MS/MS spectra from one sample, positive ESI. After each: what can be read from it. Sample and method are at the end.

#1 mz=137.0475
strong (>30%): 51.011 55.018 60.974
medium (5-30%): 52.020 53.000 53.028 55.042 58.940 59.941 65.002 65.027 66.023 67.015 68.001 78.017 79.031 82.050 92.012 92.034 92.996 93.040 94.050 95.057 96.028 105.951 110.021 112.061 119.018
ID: Low-mass fragments fit 52.020 C3H2N+. No confident formula. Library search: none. Observed at 24 s.

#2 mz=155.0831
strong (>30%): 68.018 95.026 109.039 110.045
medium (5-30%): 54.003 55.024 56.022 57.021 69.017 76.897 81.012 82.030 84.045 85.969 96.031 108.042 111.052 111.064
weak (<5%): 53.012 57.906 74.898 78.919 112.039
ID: Low-mass fragments fit 84.045 C4H6NO+, 82.030 C4H4NO+. No confident formula. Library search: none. Observed at 28 s.

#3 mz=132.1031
strong (>30%): 58.064 [C3H8N+]
medium (5-30%): 55.933 56.941 60.080 [C3H10N+] 65.038 [C5H5+] 77.037 91.052 117.056
weak (<5%): 53.011 53.038 53.938 55.029 63.997 65.012 70.941 72.936 79.051 89.040 90.900 92.051 103.053 118.062 130.061
ID: Likely formula C6H13NO2 ([M+H]+, ion C6H14NO2+). Observed at 31 s.

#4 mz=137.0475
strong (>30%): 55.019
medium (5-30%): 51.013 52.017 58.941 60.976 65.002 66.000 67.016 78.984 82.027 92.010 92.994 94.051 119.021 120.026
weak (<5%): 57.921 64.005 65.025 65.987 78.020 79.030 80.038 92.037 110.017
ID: No confident formula. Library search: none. Observed at 23 s.

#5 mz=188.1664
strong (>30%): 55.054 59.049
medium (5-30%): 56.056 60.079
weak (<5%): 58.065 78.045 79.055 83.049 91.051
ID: Low-mass fragments fit 55.054 C4H7+. No confident formula. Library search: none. Observed at 34 s.

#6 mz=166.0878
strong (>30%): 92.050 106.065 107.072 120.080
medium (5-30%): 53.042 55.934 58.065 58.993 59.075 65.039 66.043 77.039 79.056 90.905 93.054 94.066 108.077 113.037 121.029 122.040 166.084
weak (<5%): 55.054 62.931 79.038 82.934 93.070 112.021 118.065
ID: Low-mass fragments fit 106.065 C7H8N+, 94.066 C6H8N+, 92.050 C6H6N+, 79.056 C6H7+, 77.039 C6H5+, 65.039 C5H5+, 58.065 C3H8N+. No confident formula. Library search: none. Observed at 33 s.

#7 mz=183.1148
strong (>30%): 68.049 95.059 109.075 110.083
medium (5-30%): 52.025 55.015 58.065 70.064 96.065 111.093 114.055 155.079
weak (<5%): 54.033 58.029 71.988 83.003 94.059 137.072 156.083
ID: Low-mass fragments fit 111.093 C6H11N2+. No confident formula. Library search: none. Observed at 27 s.

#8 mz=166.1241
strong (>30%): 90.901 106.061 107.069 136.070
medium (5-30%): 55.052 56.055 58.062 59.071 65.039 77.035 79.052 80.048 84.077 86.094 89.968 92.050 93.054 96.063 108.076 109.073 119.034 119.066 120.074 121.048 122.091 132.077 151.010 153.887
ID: Low-mass fragments fit 92.050 C6H6N+, 65.039 C5H5+. No confident formula. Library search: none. Observed at 26 s.

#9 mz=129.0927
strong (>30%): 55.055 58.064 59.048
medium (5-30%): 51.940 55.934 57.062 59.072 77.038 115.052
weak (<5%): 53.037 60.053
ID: Low-mass fragments fit 55.055 C4H7+. No confident formula. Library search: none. Observed at 35 s.

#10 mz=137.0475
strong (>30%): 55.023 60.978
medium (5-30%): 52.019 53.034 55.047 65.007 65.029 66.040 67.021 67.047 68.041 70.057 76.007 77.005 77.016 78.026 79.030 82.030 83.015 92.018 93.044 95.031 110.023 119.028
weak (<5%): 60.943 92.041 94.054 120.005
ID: Low-mass fragments fit 82.030 C4H4NO+, 52.019 C3H2N+. No confident formula. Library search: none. Observed at 23 s.

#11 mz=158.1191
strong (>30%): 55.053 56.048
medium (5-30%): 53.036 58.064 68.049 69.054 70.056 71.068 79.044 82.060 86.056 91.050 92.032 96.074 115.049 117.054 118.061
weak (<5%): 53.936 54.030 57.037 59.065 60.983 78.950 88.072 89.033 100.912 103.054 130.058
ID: Low-mass fragments fit 68.049 C4H6N+. No confident formula. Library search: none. Observed at 26 s.

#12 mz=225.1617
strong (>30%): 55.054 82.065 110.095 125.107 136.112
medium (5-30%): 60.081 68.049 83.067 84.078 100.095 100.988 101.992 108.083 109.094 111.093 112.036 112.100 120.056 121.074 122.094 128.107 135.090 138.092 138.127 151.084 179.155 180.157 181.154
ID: Mass differences fit CH2O2 to 179.155. Low-mass fragments fit 111.093 C6H11N2+, 82.065 C5H8N+, 60.081 C3H10N+, 55.054 C4H7+. No confident formula. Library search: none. Observed at 32 s.

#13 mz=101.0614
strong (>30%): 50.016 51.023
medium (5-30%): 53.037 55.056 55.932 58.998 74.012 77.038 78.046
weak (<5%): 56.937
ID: Mass differences fit CH2O2 to 55.056. No confident formula. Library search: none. Observed at 35 s.

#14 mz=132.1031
strong (>30%): 58.065 [C3H8N+]
medium (5-30%): 51.021 55.934 56.942 59.071 72.938 77.039 91.054 130.063
weak (<5%): 56.056 63.999 65.013 65.039 74.063 94.037 102.950 103.903 117.061 118.062
ID: Likely formula C6H13NO2 ([M+H]+, ion C6H14NO2+). Observed at 32 s.

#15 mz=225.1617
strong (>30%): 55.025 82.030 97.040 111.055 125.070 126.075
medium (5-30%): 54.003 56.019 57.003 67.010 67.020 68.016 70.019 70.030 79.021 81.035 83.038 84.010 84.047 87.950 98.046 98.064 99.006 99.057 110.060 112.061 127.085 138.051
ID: Low-mass fragments fit 111.055 C5H7N2O+, 97.040 C4H5N2O+, 81.035 C5H5O+, 70.030 C3H4NO+. No confident formula. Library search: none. Observed at 29 s.

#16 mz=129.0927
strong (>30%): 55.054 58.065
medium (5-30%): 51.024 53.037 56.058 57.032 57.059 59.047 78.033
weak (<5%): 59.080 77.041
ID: Low-mass fragments fit 55.054 C4H7+. No confident formula. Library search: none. Observed at 35 s.

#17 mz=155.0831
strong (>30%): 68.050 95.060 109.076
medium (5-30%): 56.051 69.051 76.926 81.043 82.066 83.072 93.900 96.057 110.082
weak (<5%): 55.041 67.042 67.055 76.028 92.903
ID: Low-mass fragments fit 109.076 C6H9N2+, 82.066 C5H8N+, 68.050 C4H6N+. No confident formula. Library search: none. Observed at 27 s.

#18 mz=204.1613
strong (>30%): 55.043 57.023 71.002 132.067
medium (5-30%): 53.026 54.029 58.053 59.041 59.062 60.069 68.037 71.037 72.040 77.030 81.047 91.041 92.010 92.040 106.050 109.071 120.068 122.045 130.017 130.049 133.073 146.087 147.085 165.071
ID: Low-mass fragments fit 106.050 C3H8NO3+. No confident formula. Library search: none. Observed at 25 s.

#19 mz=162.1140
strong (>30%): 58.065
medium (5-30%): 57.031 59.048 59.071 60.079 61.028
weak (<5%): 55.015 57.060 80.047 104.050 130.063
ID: Low-mass fragments fit 61.028 C2H5O2+, 58.065 C3H8N+. No confident formula. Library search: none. Observed at 18 s.

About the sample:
Organism listed for the study: Marine sponges, algae and tunicates
Study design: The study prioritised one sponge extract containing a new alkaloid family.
Sample: material: marine sponge n-BuOH extract; method: UPLC-QTOF MS/MS, Agilent 6545; extract: n-BuOH partition of EtOH extract
Data set: Marine Specimens Lab
